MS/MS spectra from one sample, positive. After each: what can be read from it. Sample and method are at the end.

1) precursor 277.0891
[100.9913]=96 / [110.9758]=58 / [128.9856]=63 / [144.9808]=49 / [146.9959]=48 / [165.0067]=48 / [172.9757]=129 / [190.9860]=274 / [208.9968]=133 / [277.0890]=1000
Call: Probably not a sample metabolite as such: calcium adduct ion, CaC9H21N2O3S+. RT 0.8 min.

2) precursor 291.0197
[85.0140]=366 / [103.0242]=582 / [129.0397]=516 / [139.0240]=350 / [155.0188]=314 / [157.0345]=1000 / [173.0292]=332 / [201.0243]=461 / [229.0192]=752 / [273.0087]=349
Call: Neutral losses: H2O to 273.0087. RT 0.8 min.

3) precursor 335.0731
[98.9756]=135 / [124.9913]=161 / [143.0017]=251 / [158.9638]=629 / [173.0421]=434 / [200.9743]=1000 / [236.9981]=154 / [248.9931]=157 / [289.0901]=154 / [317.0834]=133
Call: Probably not a sample metabolite as such: calcium adduct ion, CaC14H19N2O3S+. RT 0.8 min.

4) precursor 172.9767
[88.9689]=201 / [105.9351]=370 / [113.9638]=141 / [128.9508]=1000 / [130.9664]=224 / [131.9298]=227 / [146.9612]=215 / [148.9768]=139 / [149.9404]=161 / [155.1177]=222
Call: Reads as inorganic or metal-containing ion. RT 0.8 min.

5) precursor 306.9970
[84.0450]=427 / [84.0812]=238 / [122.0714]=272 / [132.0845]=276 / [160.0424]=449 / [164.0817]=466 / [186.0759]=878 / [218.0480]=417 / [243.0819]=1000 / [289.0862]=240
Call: Probably not a sample metabolite as such: calcium adduct ion, CaC8H11O10+. This scan alone may not settle the call. RT 0.8 min.

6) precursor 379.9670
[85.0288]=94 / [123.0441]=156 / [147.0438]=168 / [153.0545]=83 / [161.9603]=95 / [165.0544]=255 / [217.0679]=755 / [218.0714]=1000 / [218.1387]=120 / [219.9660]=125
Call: Probably not a sample metabolite as such: iron adduct ion, FeC7H15NO11Cl+. RT 0.8 min.

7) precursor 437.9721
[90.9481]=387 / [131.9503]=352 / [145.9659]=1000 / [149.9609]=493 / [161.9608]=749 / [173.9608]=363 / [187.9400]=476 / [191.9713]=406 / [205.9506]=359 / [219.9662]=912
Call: Reads as inorganic or metal-containing ion. RT 0.8 min.

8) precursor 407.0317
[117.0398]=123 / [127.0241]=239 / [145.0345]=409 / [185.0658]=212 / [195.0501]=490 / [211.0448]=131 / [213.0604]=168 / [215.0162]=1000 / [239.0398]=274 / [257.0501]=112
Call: Not annotated. RT 0.8 min.

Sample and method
Sample origin: Stachytarpheta cayennensis
Acquired on: Q Exactive
Sample: latitude and longitude as deposited: 21.62 N, 158.01 W; material: plant; extract: methanol-water (4:1); method: C18 reverse phase, positive mode, Q Exactive
Project: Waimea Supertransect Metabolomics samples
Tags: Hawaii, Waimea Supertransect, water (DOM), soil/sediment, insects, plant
